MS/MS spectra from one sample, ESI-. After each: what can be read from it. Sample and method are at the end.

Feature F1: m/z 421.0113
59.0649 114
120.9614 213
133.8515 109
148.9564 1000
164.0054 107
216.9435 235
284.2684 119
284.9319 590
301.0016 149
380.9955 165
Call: Likely inorganic or metal-containing ion. (p = 0.65) The spectrum may be mixed. Elutes at 450 s. Energy setting: 40.

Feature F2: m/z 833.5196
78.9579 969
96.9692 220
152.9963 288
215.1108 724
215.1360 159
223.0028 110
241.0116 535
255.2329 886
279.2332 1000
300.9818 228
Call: Ion formula C43H78O13P-; adduct and structure open. This scan alone may not settle the call. Elutes at 450 s. Energy setting: 40.

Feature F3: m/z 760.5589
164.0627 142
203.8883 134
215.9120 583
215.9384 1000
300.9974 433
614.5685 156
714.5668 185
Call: Ion formula C41H78NO11-; adduct and structure open. Another ion of the same compound would help confirm this. Much of the strong signal is not assigned to this ion. Elutes at 450 s. Energy setting: 40.

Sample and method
Source: Triticum aestivum
Mass spectrometer: Thermo Q Exactive HF-X Orbitrap
Study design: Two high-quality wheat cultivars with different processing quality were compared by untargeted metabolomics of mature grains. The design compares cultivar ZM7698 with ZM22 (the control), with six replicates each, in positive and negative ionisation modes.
This injection: strain: Zhengmai 7698; method: negative polarity, C18; extract: 80% methanol; material: grain; sample source: wheat grains
Title: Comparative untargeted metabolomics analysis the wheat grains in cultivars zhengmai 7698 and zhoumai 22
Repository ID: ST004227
